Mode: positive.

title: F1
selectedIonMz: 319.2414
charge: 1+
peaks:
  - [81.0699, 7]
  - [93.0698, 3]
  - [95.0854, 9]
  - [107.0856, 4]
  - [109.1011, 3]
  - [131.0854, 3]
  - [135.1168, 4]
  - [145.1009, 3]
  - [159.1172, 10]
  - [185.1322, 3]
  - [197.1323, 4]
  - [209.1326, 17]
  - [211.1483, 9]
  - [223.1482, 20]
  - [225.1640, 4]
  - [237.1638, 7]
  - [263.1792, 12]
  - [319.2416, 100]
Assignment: Tentative composition C24H31+. This scan alone may not settle the call. (p = 0.69). tR 270 s.
Assigned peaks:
  81.0699 = C6H9+
  93.0698 = C7H9+
  95.0854 = C7H11+
  107.0856 = C8H11+
  109.1011 = C8H13+
  131.0854 = C10H11+ (C14H20 lost)
  135.1168 = C10H15+ (C14H16 lost)
  145.1009 = C11H13+ (C13H18 lost)
  159.1172 = C12H15+ (C12H16 lost)
  185.1322 = C14H17+ (C10H14 lost)
  197.1323 = C15H17+ (C9H14 lost)
  209.1326 = C16H17+ (C8H14 lost)
  211.1483 = C16H19+ (C8H12 lost)
  223.1482 = C17H19+ (C7H12 lost)
  225.1640 = C17H21+ (C7H10 lost)
  237.1638 = C18H21+ (C6H10 lost)
  263.1792 = C20H23+ (C4H8 lost)
  319.2416 = precursor

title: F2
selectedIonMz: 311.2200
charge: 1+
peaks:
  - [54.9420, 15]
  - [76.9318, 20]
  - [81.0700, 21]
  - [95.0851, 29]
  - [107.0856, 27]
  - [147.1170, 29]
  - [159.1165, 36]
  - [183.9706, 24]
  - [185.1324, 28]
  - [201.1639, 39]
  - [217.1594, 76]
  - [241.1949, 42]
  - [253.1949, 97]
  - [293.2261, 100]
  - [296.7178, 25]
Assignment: Tentative composition C21H28NO+. The selected precursor is its M+1 isotope peak. (p = 0.52). tR 270 s.

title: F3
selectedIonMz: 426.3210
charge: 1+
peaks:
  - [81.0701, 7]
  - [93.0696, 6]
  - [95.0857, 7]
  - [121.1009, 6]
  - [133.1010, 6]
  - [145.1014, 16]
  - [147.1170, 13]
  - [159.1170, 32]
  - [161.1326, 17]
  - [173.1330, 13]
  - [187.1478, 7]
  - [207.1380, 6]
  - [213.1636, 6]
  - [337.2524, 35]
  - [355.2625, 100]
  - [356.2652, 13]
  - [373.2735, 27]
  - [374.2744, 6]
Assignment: Likely Muricholic acid, CC(CCC(=O)O)C1CCC2C3C(O)C(O)C4CC(O)CCC4(C)C3CCC12C (C24H40O5, [M+NH4]+). (p = 0.73). tR 271 s.
Chance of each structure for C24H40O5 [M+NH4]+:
  Muricholic acid, CC(CCC(=O)O)C1CCC2C3C(O)C(O)C4CC(O)CCC4(C)C3CCC12C, p=73%
  CC(CCC(=O)O)C1CCC2C3C(O)CC4CC(O)CCC4(C)C3C(O)CC12C, p=5%
  something else, p=22%
Assigned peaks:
  81.0701 = C6H9+
  93.0696 = C7H9+
  95.0857 = C7H11+
  121.1009 = C9H13+
  133.1010 = C10H13+
  145.1014 = C11H13+
  147.1170 = C11H15+
  159.1170 = C12H15+
  161.1326 = C12H17+
  173.1330 = C13H17+
  187.1478 = C14H19+
  207.1380 = C13H19O2+
  213.1636 = C16H21+
  337.2524 = C24H33O+ (H11NO4 lost)
  355.2625 = C24H35O2+ (H9NO3 lost)
  373.2735 = C24H37O3+ (2 H2O + NH3 lost)

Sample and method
Organism or sample type: Rattus
Instrument: Q Exactive
Preparation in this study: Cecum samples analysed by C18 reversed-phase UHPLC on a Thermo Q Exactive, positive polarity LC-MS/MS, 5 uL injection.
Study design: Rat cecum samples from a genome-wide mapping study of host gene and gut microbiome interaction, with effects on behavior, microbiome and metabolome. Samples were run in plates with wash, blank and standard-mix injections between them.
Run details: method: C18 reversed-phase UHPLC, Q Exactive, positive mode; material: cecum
Title: SEED - Rat Cecum
